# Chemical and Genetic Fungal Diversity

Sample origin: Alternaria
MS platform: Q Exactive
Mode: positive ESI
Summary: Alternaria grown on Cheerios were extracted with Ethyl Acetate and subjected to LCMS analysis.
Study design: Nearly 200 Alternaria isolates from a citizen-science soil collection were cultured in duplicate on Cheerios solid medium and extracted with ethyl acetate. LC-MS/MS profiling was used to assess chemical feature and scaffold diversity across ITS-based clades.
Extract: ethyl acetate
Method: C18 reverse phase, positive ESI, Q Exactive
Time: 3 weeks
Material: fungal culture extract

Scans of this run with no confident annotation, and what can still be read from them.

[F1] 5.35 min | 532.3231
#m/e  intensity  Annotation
195.099  5  C9H16NaO3+
209.114  5  C10H18NaO3+
220.094  100  C10H15NNaO3+
221.097  6
317.208  5  C18H30NaO3+
335.218  94  C18H32NaO4+
336.222  10
454.289  5
472.301  4  C26H43NNaO5+ loss of C2H4O2
532.321  47  C28H47NNaO7+ precursor
Which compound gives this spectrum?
Ion C28H47NNaO7+, likely [M+Na]+ of C28H47NO7; structure open. A better scan would help confirm this. Confidence 0.86.

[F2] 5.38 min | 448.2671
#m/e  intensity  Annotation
202.122  47  C13H16NO+
220.133  60  C13H18NO2+
242.153  33  C16H20NO+
256.133  35  C16H18NO2+
260.164  47  C16H22NO2+
278.174  68  C16H24NO3+
292.153  29  C16H22NO4+
392.065  94
430.255  29
448.267  100  C25H38NO6+ precursor
Identity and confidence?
Ion formula probably C25H38NO6+. A better scan would help confirm this. Confidence 0.84.

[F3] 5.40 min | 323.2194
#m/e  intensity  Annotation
59.049  32  C3H7O+
81.070  28  C6H9+
93.070  15  C7H9+
95.085  24  C7H11+
109.065  29  C7H9O+
137.059  47  C8H9O2+
178.122  28
219.138  76  C14H19O2+
289.179  36  C18H25O3+ loss of CH6O
306.206  100
Identity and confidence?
Ion formula probably C19H31O4+. A better scan would help confirm this. Confidence 0.61.

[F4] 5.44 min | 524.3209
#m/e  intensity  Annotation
71.085  16  C5H11+
81.070  15  C6H9+
99.080  20  C6H11O+
125.096  18  C8H13O+
135.044  100  C8H7O2+
151.111  20  C10H15O+
189.112  28  C9H17O4+
277.216  61  C18H29O2+
295.226  15  C18H31O3+
524.320  22  C28H46NO8+ precursor
Annotation?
Ion C28H46NO8+, likely [M+NH4]+ of C28H42O8; structure open. Confidence 0.81.

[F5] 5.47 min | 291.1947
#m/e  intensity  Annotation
79.054  18  C6H7+
81.070  15  C6H9+
93.070  23  C7H9+
107.085  16  C8H11+
109.065  74  C7H9O+
137.059  100  C8H9O2+
145.101  12  C11H13+
163.111  36  C11H15O+
273.184  14  C18H25O2+ loss of H2O
291.195  39  C18H27O3+ precursor
What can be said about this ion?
Tentatively the lipid FA 18:5;O (C18H26O3, [M+H]+). Confidence 0.55.

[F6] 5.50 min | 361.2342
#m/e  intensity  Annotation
62.060  17
67.054  3  C5H7+
81.070  6  C6H9+
95.085  6  C7H11+
109.101  4  C8H13+
324.288  9
342.206  5
342.299  3
343.222  8  C20H32NaO3+ loss of H2O
361.234  100  C20H34NaO4+ precursor
Which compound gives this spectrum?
Ion formula C20H34NaO4+; adduct and structure open. A better scan would help confirm this. Confidence 0.93.

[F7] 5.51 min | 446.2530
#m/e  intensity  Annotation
85.065  36  C5H9O+
258.148  84  C16H20NO2+
260.128  58  C15H18NO3+
267.174  55  C19H23O+
276.159  100  C16H22NO3+
285.184  84  C19H25O2+
332.148  32  C18H22NO5+
409.272  78
410.275  36
427.282  75
Best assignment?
Ion formula probably C25H36NO6+. Confidence 0.63.

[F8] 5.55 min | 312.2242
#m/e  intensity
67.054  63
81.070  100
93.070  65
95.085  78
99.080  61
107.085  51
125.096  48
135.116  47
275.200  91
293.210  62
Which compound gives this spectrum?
Ion formula C18H31O4+; adduct and structure open. The selected precursor is its M+1 isotope peak. Confidence 0.98.

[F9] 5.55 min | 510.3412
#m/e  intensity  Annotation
156.102  38  C8H14NO2+
168.101  36  C9H14NO2+
198.112  62  C10H16NO3+
259.205  16  C18H27O+
301.215  20  C20H29O2+
332.221  15  C20H30NO3+
396.288  49  C26H38NO2+
414.299  100  C26H40NO3+ loss of C2H8O4
415.302  18
432.309  70  C26H42NO4+ loss of C2H6O3
Which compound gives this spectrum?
Ion C28H48NO7+, likely [M+H]+ of C28H47NO7; structure open. Confidence 0.85.

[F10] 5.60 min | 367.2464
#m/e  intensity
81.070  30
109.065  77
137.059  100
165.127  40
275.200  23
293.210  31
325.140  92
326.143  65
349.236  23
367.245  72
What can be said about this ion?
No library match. No confident formula. Precursor loses H2O to 349.236. By mass alone: 165.127 C11H17O+, 137.059 C8H9O2+, 109.065 C7H9O+, 81.070 C6H9+.

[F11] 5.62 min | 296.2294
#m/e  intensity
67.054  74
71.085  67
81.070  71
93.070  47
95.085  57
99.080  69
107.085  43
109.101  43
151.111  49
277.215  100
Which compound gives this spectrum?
Ion C18H31O3+, likely [M+H]+ of C18H30O3; structure open. The selected precursor is its M+1 isotope peak. Confidence 0.91.

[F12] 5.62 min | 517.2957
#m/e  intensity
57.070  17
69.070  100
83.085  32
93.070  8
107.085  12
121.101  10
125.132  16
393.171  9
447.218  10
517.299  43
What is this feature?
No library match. Tentative formulas, best first: C30H45O5S+ (score 0.52, explains 100%). If C30H45O5S+: fragment formulas: 447.218 C25H35O5S+, 393.171 C21H29O5S+, 125.132 C9H17+, 107.085 C8H11+, 93.070 C7H9+, 83.085 C6H11+, 69.070 C5H9+, 57.070 C4H9+.

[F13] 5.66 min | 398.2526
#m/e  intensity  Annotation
62.060  13  C2H8NO+
71.085  14  C5H11+
99.080  13  C6H11O+
151.111  100  C10H15O+
177.052  10
177.127  32  C12H17O+
245.151  9
275.200  36  C18H27O2+
293.210  76  C18H29O3+
336.252  13  C20H34NO3+ loss of CH2O3
Which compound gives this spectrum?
Ion C21H36NO6+, likely [M+H]+ of C21H35NO6; structure open. Confidence 0.78.

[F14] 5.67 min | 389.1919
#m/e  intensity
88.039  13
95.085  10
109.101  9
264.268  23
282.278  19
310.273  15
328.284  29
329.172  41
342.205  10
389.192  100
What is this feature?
Ion formula probably C20H30NaO6+.

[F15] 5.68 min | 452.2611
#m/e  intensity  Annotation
420.234  100  C21H35NNaO6+ loss of CH4O
421.238  14
452.260  15  C22H39NNaO7+ precursor
What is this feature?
Ion formula probably C22H39NNaO7+. Confidence 0.68.

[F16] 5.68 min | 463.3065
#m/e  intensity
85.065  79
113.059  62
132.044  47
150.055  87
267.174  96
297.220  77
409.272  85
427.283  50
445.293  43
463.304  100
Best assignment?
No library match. Tentative formulas, best first: C26H44N2O3P+ (score 0.13, explains 85%). By mass alone: 113.059 C6H9O2+, 85.065 C5H9O+.

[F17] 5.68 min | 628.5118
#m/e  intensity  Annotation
60.045  53  C2H6NO+
95.085  5  C7H11+
177.088  7
207.098  7
280.263  13  C18H34NO+
298.273  13  C18H36NO2+
316.284  100  C18H38NO3+
317.287  16
What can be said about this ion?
Ion formula probably C36H70NO7+. Confidence 0.78.

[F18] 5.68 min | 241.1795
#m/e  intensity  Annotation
71.085  76  C5H11+
99.080  100  C6H11O+
107.085  19  C8H11+
171.116  15  C13H15+ loss of CH10O3
185.132  13
198.112  14
199.115  60
205.158  38  C14H21O+ loss of 2 H2O
223.169  48  C14H23O2+ loss of H2O
224.070  16
Best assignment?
Tentatively the lipid FA 14:2;O (C14H24O3, [M+H]+). Confidence 0.55.

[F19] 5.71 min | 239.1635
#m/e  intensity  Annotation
67.054  22  C5H7+
109.101  22  C8H13+
113.059  21  C6H9O2+
123.080  16  C8H11O+
125.059  12  C7H9O2+
151.075  13  C9H11O2+ loss of C5H12O
153.091  10  C9H13O2+ loss of C5H10O
193.158  13  C13H21O+ loss of CH2O2
198.112  100
221.153  23  C14H21O2+ loss of H2O
What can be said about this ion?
Ion formula probably C14H23O3+. Confidence 0.81.

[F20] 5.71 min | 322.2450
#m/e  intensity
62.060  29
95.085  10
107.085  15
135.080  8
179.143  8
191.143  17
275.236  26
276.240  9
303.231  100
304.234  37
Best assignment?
Ion C20H33O3+, likely [M+H]+ of C20H32O3; structure open. The selected precursor is its M+1 isotope peak. Confidence 0.84.

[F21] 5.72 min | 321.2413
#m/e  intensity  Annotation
62.060  12
95.085  4  C7H11+
107.085  9  C8H11+
135.080  5  C9H11O+
179.143  5  C12H19O+
191.143  12  C13H19O+
275.236  25  C19H31O+ loss of CH2O2
285.221  5  C20H29O+ loss of 2 H2O
303.231  100  C20H31O2+ loss of H2O
304.234  11
Which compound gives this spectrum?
Tentatively 12,15-Epoxy-13,14-dimethyloctadeca-12,14,16-trienoic acid, CC=Cc1oc(CCCCCCCCCCC(=O)O)c(C)c1C or a related isomer (C20H32O3, [M+H]+). Confidence 0.54.
Possible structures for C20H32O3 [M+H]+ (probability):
12,15-Epoxy-13,14-dimethyloctadeca-12,14,16-trienoic acid, CC=Cc1oc(CCCCCCCCCCC(=O)O)c(C)c1C: 0.54
6-Oxocativic acid, CC1=CC(=O)C2C(C)(C)CCCC2(C)C1CCC(C)CC(=O)O: 0.06
none of these: 0.40

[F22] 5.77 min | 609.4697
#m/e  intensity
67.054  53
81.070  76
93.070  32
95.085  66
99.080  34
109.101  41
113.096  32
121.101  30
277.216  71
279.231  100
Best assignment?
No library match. Tentative formulas, best first: C36H65O7+ (score 0.62, explains 100%). Top candidate: [M+H]+ of C36H64O7. If C36H65O7+: assigned ions: 279.231 C18H31O2+, 277.216 C18H29O2+, 113.096 C7H13O+, 109.101 C8H13+, 99.080 C6H11O+, 95.085 C7H11+, 93.070 C7H9+, 81.070 C6H9+, 67.054 C5H7+.

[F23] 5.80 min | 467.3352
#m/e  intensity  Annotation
67.054  68  C5H7+
81.070  30  C6H9+
95.085  30  C7H11+
109.101  100  C8H13+
173.117  44  C9H17O3+
180.065  51
202.122  43
220.133  52
277.215  70  C18H29O2+
295.226  51  C18H31O3+
Annotation?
Ion C27H47O6+, likely [M+H]+ of C27H46O6; structure open. A better scan would help confirm this. Confidence 0.77.

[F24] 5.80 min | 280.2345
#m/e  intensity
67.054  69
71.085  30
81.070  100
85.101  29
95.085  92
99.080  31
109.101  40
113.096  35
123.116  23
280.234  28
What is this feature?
Ion formula C18H31O2+; adduct and structure open. Likely class: Fatty Acyls. The selected precursor is its M+1 isotope peak. Confidence 0.97.

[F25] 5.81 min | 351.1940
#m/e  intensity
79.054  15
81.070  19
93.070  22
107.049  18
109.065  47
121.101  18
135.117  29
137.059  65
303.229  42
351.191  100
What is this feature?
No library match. No confident formula. By mass alone: 137.059 C8H9O2+, 135.117 C10H15+, 109.065 C7H9O+, 107.049 C7H7O+, 93.070 C7H9+, 81.070 C6H9+, 79.054 C6H7+.

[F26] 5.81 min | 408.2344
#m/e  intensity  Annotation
195.099  4  C9H16NaO3+
376.208  100  C19H31NNaO5+ loss of CH4O
377.211  13
408.235  19  C20H35NNaO6+ precursor
Annotation?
Ion C20H35NNaO6+, likely [M+Na]+ of C20H35NO6; structure open. Confidence 0.76.

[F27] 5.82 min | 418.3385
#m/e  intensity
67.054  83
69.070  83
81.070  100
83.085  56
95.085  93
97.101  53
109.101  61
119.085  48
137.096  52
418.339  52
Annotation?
Ion formula C27H45O3+; adduct and structure open. The selected precursor is its M+1 isotope peak. Confidence 0.98.

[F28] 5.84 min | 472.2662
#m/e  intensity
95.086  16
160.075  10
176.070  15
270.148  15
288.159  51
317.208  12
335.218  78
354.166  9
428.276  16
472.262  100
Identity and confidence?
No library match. No confident formula. Precursor loses CO2 to 428.276.

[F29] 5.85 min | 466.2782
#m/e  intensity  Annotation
109.101  7  C8H13+
120.044  14  C7H6NO+
134.060  5  C8H8NO+
162.055  19  C9H8NO2+
173.117  6  C9H17O3+
180.065  37  C9H10NO3+
202.122  72  C13H16NO+
203.126  6
220.133  100  C13H18NO2+
221.136  7
What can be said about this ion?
Ion C25H40NO7+, likely [M+H]+ of C25H39NO7; structure open. Confidence 0.77.

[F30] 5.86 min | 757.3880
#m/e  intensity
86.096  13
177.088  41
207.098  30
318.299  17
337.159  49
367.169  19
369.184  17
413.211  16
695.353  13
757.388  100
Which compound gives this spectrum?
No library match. No confident formula. By mass alone: 86.096 C5H12N+. Possible markers: 86.096 (leucine or isoleucine immonium).

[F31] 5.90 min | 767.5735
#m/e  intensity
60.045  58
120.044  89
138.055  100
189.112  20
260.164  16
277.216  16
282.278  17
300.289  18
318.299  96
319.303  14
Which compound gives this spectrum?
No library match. No confident formula. By mass alone: 138.055 C7H8NO2+, 60.045 C2H6NO+.

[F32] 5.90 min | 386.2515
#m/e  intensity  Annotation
71.085  23  C5H11+
97.065  28  C6H9O+
99.080  24  C6H11O+
137.059  20  C8H9O2+
139.075  60  C8H11O2+
151.111  32  C10H15O+
275.200  22  C18H27O2+
291.195  32  C18H27O3+ loss of C2H9NO3
293.210  100  C18H29O3+ loss of C2H7NO3
325.237  23  C19H33O4+ loss of CH3NO2
Identity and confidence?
Ion formula probably C20H36NO6+. A better scan would help confirm this. Confidence 0.74.

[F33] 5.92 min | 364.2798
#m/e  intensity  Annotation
81.070  2  C6H9+
93.070  1  C7H9+
95.049  1  C6H7O+
95.085  2  C7H11+
109.065  1  C7H9O+
109.101  1  C8H13+
123.044  1  C7H7O2+
137.059  2  C8H9O2+
250.176  1  C13H25NNaO2+
364.281  100  C20H39NNaO3+ precursor
What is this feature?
Tentatively the lipid NAE 18:1;O (C20H39NO3, [M+Na]+). Another ion of the same compound would help confirm this. Confidence 0.62.

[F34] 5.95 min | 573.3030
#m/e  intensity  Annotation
99.080  6  C6H11O+
125.096  6  C8H13O+
189.112  9  C9H17O4+
215.070  6  C13H11O3+
217.085  58  C13H13O3+
233.080  13  C13H13O4+
243.065  22  C14H11O4+
261.075  100  C14H13O5+
262.079  7
277.215  8  C18H29O2+
What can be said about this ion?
Ion formula probably C32H45O9+. Confidence 0.76.
